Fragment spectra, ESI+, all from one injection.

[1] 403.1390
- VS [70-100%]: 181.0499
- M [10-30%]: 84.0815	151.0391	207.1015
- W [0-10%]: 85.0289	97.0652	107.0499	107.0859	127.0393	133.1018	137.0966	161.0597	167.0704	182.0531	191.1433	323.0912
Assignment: By mass alone: 151.0391 C8H7O3+, 137.0966 C9H13O+, 133.1018 C10H13+, 107.0499 C7H7O+, 84.0815 C5H10N+. Retention 717 s.

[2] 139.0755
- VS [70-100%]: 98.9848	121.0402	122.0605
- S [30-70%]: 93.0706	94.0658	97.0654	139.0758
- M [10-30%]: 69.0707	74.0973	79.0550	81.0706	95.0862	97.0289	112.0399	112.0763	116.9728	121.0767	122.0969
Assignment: Ion formula C8H11O2+; adduct and structure open. Much of the strong signal is not assigned to this ion. Retention 718 s.

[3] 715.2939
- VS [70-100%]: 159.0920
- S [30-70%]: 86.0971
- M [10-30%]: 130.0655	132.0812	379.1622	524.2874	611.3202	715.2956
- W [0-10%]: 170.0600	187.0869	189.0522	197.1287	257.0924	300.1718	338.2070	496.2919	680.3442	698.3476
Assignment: By mass alone: 159.0920 C10H11N2+, 132.0812 C9H10N+, 130.0655 C9H8N+, 86.0971 C5H12N+. Retention 718 s.

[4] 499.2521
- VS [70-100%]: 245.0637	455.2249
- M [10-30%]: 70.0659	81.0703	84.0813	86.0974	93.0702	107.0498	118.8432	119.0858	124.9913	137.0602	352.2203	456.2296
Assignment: By mass alone: 137.0602 C8H9O2+, 119.0858 C9H11+, 107.0498 C7H7O+, 93.0702 C7H9+, 84.0813 C5H10N+, 81.0703 C6H9+, 70.0659 C4H8N+. Retention 718 s.

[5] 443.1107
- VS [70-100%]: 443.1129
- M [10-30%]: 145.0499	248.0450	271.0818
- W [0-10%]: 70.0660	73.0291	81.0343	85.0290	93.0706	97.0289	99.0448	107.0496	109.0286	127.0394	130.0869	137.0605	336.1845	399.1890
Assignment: By mass alone: 145.0499 C6H9O4+, 137.0605 C8H9O2+, 130.0869 C6H12NO2+, 127.0394 C6H7O3+, 109.0286 C6H5O2+, 107.0496 C7H7O+, 99.0448 C5H7O2+, 97.0289 C5H5O2+, 93.0706 C7H9+, 85.0290 C4H5O2+, 73.0291 C3H5O2+. Retention 719 s.

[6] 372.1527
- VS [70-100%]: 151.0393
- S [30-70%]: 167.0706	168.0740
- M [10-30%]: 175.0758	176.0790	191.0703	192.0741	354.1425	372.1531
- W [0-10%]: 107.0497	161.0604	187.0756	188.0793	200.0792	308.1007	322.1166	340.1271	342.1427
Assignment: Reads as calcium adduct ion (CaC10H28N4O8+). Retention 720 s.

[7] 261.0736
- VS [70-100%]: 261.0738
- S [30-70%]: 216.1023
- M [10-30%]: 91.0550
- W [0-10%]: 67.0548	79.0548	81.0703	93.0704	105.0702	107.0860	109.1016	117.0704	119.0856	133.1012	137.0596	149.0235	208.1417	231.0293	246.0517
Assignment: Best ion formula, uncertain: C12H14NaO5+. This scan alone may not settle the call. Retention 720 s.
Peak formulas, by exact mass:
  m/z 67.0548 C5H7+ loss of C7H7NaO5
  m/z 79.0548 C6H7+ loss of C6H7NaO5
  m/z 81.0703 C6H9+ loss of C6H5NaO5
  m/z 91.0550 C7H7+ loss of C5H7NaO5
  m/z 93.0704 C7H9+ loss of C5H5NaO5
  m/z 105.0702 C8H9+ loss of C4H5NaO5
  m/z 107.0860 C8H11+ loss of C4H3NaO5
  m/z 109.1016 C8H13+ loss of C4HNaO5
  m/z 117.0704 C9H9+ loss of C3H5NaO5
  m/z 119.0856 C9H11+ loss of C3H3NaO5
  m/z 133.1012 C10H13+ loss of C2HNaO5
  m/z 137.0596 C8H9O2+ loss of C4H5NaO3
  m/z 149.0235 C8H5O3+ loss of C4H9NaO2
  m/z 246.0517 C11H11NaO5+•
  m/z 261.0738 C12H14NaO5+ precursor

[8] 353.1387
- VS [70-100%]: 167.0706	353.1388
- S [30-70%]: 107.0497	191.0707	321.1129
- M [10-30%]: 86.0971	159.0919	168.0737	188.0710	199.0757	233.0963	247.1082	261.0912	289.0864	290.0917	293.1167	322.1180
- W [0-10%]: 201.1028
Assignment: Precursor loses CH4O to 321.1129. By mass alone: 159.0919 C10H11N2+, 107.0497 C7H7O+, 86.0971 C5H12N+. Retention 721 s.

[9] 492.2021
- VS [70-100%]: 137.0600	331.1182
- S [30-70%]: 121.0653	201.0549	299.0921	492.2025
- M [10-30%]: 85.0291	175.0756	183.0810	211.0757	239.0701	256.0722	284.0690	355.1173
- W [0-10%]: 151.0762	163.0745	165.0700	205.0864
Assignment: Best ion formula, uncertain: C28H30NO7+. Retention 721 s.
Peak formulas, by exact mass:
  m/z 85.0291 C4H5O2+
  m/z 121.0653 C8H9O+
  m/z 137.0600 C8H9O2+
  m/z 151.0762 C9H11O2+
  m/z 165.0700 C13H9+
  m/z 175.0756 C11H11O2+
  m/z 183.0810 C13H11O+
  m/z 201.0549 C12H9O3+
  m/z 205.0864 C12H13O3+
  m/z 211.0757 C14H11O2+
  m/z 284.0690 C16H12O5+•
  m/z 299.0921 C17H15O5+ loss of C11H15NO2
  m/z 331.1182 C18H19O6+ loss of C10H11NO
  m/z 492.2025 C28H30NO7+ precursor

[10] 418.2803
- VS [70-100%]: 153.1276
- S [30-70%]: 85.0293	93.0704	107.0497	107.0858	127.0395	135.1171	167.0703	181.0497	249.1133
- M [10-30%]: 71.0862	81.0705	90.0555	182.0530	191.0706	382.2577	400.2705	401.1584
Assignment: Best ion formula, uncertain: C21H40NO7+. Retention 721 s.
Peak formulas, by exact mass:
  m/z 71.0862 C5H11+
  m/z 81.0705 C6H9+
  m/z 85.0293 C4H5O2+
  m/z 90.0555 C3H8NO2+
  m/z 93.0704 C7H9+
  m/z 107.0497 C7H7O+
  m/z 107.0858 C8H11+
  m/z 127.0395 C6H7O3+
  m/z 135.1171 C10H15+
  m/z 153.1276 C10H17O+
  m/z 167.0703 C9H11O3+
  m/z 181.0497 C9H9O4+
  m/z 191.0706 C11H11O3+
  m/z 400.2705 C21H38NO6+ loss of H2O

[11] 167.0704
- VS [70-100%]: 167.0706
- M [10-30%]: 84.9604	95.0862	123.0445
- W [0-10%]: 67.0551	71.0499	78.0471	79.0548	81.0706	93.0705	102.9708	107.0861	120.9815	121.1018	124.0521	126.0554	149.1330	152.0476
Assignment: Ion formula C9H11O3+; adduct and structure open. Retention 722 s.
Possible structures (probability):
  COc1cc(CO)cc(OC)c1O as [M+H-H2O]+ 0.06
  2,4-Dimethoxybenzaldehyde, COc1ccc(C=O)c(OC)c1 as [M+H]+ 0.04
  something else 0.90
Peak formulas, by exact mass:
  m/z 67.0551 C5H7+ loss of C4H4O3
  m/z 71.0499 C4H7O+ loss of C5H4O2
  m/z 78.0471 C6H6+•
  m/z 79.0548 C6H7+ loss of C3H4O3
  m/z 81.0706 C6H9+ loss of C3H2O3
  m/z 93.0705 C7H9+ loss of C2H2O3
  m/z 95.0862 C7H11+ loss of C2O3
  m/z 123.0445 C7H7O2+ loss of C2H4O
  m/z 124.0521 C7H8O2+•
  m/z 152.0476 C8H8O3+•
  m/z 167.0706 C9H11O3+ precursor

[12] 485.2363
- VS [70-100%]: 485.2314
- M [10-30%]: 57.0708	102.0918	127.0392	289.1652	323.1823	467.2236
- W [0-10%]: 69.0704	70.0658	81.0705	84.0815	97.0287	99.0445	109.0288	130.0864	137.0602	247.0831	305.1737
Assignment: Precursor loses C6H12O6 to 305.1737. By mass alone: 137.0602 C8H9O2+, 130.0864 C6H12NO2+, 127.0392 C6H7O3+, 109.0288 C6H5O2+, 102.0918 C5H12NO+, 99.0445 C5H7O2+, 97.0287 C5H5O2+, 84.0815 C5H10N+, 81.0705 C6H9+, 70.0658 C4H8N+, 69.0704 C5H9+. Retention 722 s.

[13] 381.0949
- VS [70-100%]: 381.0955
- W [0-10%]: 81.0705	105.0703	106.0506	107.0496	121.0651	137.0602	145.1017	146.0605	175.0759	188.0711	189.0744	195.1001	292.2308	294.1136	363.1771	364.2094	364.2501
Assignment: Ion formula C16H22KO8+; adduct and structure open. Another ion of the same compound would help confirm this. Retention 723 s.

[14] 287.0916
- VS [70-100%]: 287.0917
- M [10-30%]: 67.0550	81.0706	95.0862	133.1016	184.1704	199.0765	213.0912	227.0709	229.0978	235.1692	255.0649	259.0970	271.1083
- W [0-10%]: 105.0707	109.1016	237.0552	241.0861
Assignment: Precursor loses CO to 259.0970, CH2O2 to 241.0861, C2H4O2 to 227.0709, C2H2O3 to 213.0912. By mass alone: 133.1016 C10H13+, 105.0707 C8H9+, 95.0862 C7H11+, 81.0706 C6H9+. Retention 724 s.

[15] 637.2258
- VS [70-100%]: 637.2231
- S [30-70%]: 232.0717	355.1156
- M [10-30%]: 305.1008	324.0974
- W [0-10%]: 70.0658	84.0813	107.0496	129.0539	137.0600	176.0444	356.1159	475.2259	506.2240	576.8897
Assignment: By mass alone: 107.0496 C7H7O+, 84.0813 C5H10N+, 70.0658 C4H8N+. Retention 724 s.

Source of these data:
Organism: Cyrtopodium glutiniferum
Acquired on: Q Exactive Plus
Preparation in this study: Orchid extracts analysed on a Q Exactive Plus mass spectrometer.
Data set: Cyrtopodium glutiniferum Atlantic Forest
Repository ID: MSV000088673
